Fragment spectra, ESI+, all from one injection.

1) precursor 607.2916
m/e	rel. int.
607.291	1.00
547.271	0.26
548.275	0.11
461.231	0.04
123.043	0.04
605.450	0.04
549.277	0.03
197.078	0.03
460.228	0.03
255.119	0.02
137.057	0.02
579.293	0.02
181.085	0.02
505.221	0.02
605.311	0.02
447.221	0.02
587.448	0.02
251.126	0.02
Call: Tentative composition C36H39N4O5+. Confidence 0.80. Retention time: 8.8 min.
Fragment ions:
460.228 C32H30NO2+
461.231 C27H31N3O4+•
547.271 C34H35N4O3+ (loss of C2H4O2)
607.291 C36H39N4O5+ precursor

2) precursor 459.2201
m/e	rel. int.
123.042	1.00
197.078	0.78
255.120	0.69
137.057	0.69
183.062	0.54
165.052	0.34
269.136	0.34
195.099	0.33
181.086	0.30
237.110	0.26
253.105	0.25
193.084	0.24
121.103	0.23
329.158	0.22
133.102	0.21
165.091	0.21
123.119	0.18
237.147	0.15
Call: Unassigned. Retention time: 8.3 min.

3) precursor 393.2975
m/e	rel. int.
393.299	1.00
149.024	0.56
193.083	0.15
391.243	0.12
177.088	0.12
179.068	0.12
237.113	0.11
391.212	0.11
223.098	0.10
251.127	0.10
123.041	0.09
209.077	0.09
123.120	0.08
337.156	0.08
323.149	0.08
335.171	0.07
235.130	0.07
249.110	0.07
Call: Tentative composition C22H42NaO4+. Retention time: 9.1 min.

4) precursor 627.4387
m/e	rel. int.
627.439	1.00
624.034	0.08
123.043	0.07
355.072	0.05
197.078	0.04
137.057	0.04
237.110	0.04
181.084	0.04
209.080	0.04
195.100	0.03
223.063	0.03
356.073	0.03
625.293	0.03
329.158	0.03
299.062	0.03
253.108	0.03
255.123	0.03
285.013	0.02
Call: Tentative composition C40H60NaO4+. This ion alone may not settle the call. Retention time: 8.9 min.

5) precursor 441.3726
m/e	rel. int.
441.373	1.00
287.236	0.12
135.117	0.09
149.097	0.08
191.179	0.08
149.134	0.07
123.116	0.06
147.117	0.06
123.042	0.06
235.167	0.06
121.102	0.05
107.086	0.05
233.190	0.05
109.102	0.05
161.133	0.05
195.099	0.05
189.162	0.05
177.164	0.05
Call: Tentatively 11-oxo-alpha-amyrin, CC1CCC2(C)CCC3(C)C(=CC(=O)C4C5(C)CCC(O)C(C)(C)C5CCC43C)C2C1C (C30H48O2, [M+H]+). Confidence 0.69. Retention time: 8.8 min.
Fragment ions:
107.086 C8H11+
109.102 C8H13+
121.102 C9H13+
123.116 C9H15+
135.117 C10H15+
147.117 C11H15+
149.097 C10H13O+
149.134 C11H17+
161.133 C12H17+
177.164 C13H21+
191.179 C14H23+
233.190 C16H25O+
287.236 C20H31O+
441.373 C30H49O2+ precursor
Ranked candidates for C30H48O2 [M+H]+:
11-oxo-alpha-amyrin, CC1CCC2(C)CCC3(C)C(=CC(=O)C4C5(C)CCC(O)C(C)(C)C5CCC43C)C2C1C: 69%
11-oxo-beta-amyrin, CC1(C)CCC2(C)CCC3(C)C(=CC(=O)C4C5(C)CCC(O)C(C)(C)C5CCC43C)C2C1: 16%
other: 15%

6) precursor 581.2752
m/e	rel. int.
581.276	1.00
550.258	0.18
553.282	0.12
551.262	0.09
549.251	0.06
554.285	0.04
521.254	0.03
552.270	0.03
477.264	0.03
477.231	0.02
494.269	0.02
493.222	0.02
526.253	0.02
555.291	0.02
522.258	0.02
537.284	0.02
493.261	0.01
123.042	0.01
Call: Mass differences fit CO to 553.282, CH4O to 549.251, C2H4O2 to 521.254. Retention time: 8.4 min.

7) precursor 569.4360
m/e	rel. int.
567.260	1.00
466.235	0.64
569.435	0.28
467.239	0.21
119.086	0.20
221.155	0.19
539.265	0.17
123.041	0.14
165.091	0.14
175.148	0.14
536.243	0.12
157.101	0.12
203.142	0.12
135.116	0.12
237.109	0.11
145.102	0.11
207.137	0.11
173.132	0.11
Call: The ion is C40H57O2+. Retention time: 8.3 min.

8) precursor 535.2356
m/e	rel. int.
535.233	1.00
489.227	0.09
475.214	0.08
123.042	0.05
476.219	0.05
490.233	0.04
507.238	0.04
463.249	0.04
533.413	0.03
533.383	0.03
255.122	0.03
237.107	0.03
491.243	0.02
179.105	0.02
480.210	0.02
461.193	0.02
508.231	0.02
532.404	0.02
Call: Mass differences fit C2H4O2 to 475.214. Retention time: 8.1 min.

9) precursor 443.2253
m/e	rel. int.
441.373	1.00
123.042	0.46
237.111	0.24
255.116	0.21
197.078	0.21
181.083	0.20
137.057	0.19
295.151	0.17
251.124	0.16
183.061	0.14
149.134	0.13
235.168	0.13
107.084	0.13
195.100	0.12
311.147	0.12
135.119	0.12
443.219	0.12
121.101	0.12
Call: Small ions: 121.101 C9H13+. Retention time: 8.9 min.

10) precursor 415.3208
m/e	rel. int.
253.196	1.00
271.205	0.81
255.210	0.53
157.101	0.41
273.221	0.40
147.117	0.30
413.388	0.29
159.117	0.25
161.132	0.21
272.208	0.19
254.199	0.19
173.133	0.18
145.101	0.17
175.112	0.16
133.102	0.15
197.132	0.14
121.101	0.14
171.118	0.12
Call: [M+H]+ of C27H42O3; probably diosgenin, CC1CCC2(OC1)OC1CC3C4CC=C5CC(O)CCC5(C)C4CCC3(C)C1C2C or a near isomer. Confidence 0.73. Retention time: 8.3 min.
Fragment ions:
121.101 C9H13+
133.102 C10H13+
145.101 C11H13+
147.117 C11H15+
157.101 C12H13+
159.117 C12H15+
161.132 C12H17+
171.118 C13H15+
173.133 C13H17+
175.112 C12H15O+
197.132 C15H17+
253.196 C19H25+
271.205 C19H27O+
273.221 C19H29O+
Ranked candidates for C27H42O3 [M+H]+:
diosgenin, CC1CCC2(OC1)OC1CC3C4CC=C5CC(O)CCC5(C)C4CCC3(C)C1C2C: 41%
CC1CCC2(OC1)OC1CC3C4CC(O)C5CC=CCC5(C)C4CCC3(C)C1C2C: 7%
Pseudodiosgenin, CC1=C(CCC(C)CO)OC2CC3C4CC=C5CC(O)CCC5(C)C4CCC3(C)C12: 4%
other: 48%

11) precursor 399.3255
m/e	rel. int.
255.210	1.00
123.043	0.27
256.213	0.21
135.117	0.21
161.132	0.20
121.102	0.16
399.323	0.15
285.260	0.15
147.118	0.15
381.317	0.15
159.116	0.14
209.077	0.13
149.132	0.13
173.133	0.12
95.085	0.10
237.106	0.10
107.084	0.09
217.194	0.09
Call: The ion is C27H43O2+. Retention time: 8.4 min.

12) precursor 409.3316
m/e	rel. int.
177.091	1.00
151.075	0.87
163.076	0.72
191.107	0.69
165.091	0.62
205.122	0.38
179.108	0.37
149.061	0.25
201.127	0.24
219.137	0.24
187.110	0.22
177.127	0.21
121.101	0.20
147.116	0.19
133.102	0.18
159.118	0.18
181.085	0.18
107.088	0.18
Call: Formula candidates: C25H45O4+ (63% of fragment height). If right, neutral C25H44O4, [M+H]+. Under C25H45O4+: fragment formulas: 205.122 C13H17O2+, 201.127 C14H17O+, 191.107 C12H15O2+, 177.127 C12H17O+, 177.091 C11H13O2+, 165.091 C10H13O2+, 163.076 C10H11O2+, 151.075 C9H11O2+, 133.102 C10H13+, 121.101 C9H13+. Retention time: 8.5 min.

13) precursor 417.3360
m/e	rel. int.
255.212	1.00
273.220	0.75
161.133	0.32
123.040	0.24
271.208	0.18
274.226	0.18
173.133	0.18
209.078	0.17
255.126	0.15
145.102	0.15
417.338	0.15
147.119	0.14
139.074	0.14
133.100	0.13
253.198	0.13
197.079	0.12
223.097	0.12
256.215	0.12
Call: The ion is C27H45O3+. This scan alone may not settle the call. Retention time: 8.8 min.

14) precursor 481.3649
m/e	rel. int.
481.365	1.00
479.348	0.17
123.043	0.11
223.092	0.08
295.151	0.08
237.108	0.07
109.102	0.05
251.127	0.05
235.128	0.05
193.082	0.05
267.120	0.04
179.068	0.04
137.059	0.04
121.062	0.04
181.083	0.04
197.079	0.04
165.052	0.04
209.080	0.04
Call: Small ions: 109.102 C8H13+. Retention time: 8.4 min.

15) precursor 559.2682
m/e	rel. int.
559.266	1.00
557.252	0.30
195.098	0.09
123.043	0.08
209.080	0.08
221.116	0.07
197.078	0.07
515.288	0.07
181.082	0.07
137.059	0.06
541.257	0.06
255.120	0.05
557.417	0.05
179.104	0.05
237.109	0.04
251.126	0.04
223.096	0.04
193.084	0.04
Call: Tentative composition C33H36N4NaO3+. This scan alone may not settle the call. Confidence 0.74. Retention time: 8.4 min.
Fragment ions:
223.096 C11H12N4Na+
251.126 C12H17N3O3+•
541.257 C33H34N4NaO2+ (loss of H2O)
559.266 C33H36N4NaO3+ precursor

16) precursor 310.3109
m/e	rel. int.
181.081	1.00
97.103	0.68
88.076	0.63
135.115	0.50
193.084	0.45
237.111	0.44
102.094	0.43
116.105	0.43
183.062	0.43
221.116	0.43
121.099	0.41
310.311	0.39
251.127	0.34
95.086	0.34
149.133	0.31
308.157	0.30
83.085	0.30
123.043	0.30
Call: The ion is C20H40NO+. This scan alone may not settle the call. Much of the strong signal is not assigned to this ion. Retention time: 9.0 min.

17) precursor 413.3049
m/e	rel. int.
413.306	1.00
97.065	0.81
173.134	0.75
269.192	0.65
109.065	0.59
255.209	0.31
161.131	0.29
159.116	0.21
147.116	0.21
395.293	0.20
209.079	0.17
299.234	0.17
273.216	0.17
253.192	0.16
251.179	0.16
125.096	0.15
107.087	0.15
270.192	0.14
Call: Small ions: 125.096 C8H13O+, 109.065 C7H9O+, 97.065 C6H9O+. Retention time: 8.2 min.

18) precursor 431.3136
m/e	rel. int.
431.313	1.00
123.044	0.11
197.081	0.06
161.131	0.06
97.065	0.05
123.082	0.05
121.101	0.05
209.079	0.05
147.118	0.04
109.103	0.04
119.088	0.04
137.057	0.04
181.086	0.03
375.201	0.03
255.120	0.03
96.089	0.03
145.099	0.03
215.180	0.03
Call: Tentative composition C22H43N2O6+. The call may need more than this one scan. Retention time: 8.6 min.

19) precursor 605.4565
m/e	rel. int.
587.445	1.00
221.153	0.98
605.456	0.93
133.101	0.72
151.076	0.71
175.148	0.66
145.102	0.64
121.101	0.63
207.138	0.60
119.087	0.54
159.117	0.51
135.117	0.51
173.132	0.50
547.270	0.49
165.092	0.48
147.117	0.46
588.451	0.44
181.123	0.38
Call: Tentative composition C40H61O4+. Likely class: Prenol lipids. Confidence 0.89. Retention time: 8.9 min.
Fragment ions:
121.101 C9H13+
133.101 C10H13+
135.117 C10H15+
145.102 C11H13+
147.117 C11H15+
151.076 C9H11O2+
159.117 C12H15+
165.092 C10H13O2+
173.132 C13H17+
175.148 C13H19+
181.123 C11H17O2+
207.138 C13H19O2+
221.153 C14H21O2+
587.445 C40H59O3+ (loss of H2O)
605.456 C40H61O4+ precursor

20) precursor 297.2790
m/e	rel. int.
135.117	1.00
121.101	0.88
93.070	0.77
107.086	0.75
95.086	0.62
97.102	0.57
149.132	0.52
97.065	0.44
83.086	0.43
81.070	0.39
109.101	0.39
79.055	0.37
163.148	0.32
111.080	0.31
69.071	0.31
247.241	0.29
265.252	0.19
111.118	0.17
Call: C19H37O2+; most likely C19H36O2 as [M+H]+. No structure assigned. Confidence 0.82. Retention time: 7.9 min.
Fragment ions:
79.055 C6H7+
81.070 C6H9+
83.086 C6H11+
93.070 C7H9+
95.086 C7H11+
97.065 C6H9O+
97.102 C7H13+
107.086 C8H11+
109.101 C8H13+
111.080 C7H11O+
111.118 C8H15+
121.101 C9H13+
135.117 C10H15+
149.132 C11H17+
163.148 C12H19+
265.252 C18H33O+ (loss of CH4O)

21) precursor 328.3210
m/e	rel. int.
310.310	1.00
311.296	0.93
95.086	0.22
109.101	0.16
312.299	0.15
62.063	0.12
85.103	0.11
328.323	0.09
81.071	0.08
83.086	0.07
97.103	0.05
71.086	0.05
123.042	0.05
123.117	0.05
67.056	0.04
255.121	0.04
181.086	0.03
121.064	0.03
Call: [M+H]+ of C20H41NO2; probably NAE 18:0, CCCCCCCCCCCCCCCCCC(=O)NCCO or a near isomer. Confidence 0.79. Retention time: 8.1 min.
Fragment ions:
71.086 C5H11+
81.071 C6H9+
83.086 C6H11+
95.086 C7H11+
109.101 C8H13+
123.117 C9H15+
310.310 C20H40NO+ (loss of H2O)
311.296 C20H39O2+ (loss of NH3)
328.323 C20H42NO2+ precursor
Ranked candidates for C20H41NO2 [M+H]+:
NAE 18:0, CCCCCCCCCCCCCCCCCC(=O)NCCO: 79%
other: 21%

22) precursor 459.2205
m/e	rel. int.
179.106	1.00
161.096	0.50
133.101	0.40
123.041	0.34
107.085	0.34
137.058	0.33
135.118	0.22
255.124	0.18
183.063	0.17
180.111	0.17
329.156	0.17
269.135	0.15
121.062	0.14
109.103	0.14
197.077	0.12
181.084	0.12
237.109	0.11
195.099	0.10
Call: Small ions: 133.101 C10H13+, 107.085 C8H11+. Retention time: 8.8 min.

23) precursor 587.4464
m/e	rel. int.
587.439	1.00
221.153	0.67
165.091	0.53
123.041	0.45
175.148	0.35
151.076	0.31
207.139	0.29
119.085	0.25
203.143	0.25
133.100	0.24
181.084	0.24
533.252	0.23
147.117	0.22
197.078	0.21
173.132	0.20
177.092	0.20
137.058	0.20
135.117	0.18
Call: Small ions: 165.091 C10H13O2+, 147.117 C11H15+, 135.117 C10H15+. Retention time: 8.3 min.

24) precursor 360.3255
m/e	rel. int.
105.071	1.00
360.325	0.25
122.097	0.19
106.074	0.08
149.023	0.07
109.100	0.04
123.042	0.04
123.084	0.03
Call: The ion is C24H42NO+. This scan alone may not settle the call. Confidence 0.93. Retention time: 8.8 min.
Fragment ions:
105.071 C8H9+
122.097 C8H12N+
360.325 C24H42NO+ precursor

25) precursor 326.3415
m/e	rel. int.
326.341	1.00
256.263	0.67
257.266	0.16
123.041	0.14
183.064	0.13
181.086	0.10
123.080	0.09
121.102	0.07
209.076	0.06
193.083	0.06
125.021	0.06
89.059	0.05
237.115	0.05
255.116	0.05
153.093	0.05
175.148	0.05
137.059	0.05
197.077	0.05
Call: [M+H]+ of C21H43NO; probably amylamine-C16:0, CCCCCCCCCCCCCCCC(=O)NCCCCC or a near isomer. Confidence 0.74. Retention time: 8.9 min.
Fragment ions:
121.102 C9H13+
256.263 C16H34NO+ (loss of C5H10)
326.341 C21H44NO+ precursor

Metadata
Organism or sample type: Ceratotherium simum simum
Acquired on: maXis
Study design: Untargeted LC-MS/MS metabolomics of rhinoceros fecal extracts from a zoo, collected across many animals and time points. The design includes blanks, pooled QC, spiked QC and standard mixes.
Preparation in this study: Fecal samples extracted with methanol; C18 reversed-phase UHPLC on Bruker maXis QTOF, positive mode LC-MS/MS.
This injection: material: feces; method: C18 UHPLC, Bruker maXis QTOF, positive mode; extract: methanol
Study: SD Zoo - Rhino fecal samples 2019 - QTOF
Keywords: rhino, transition, fecal metabolome
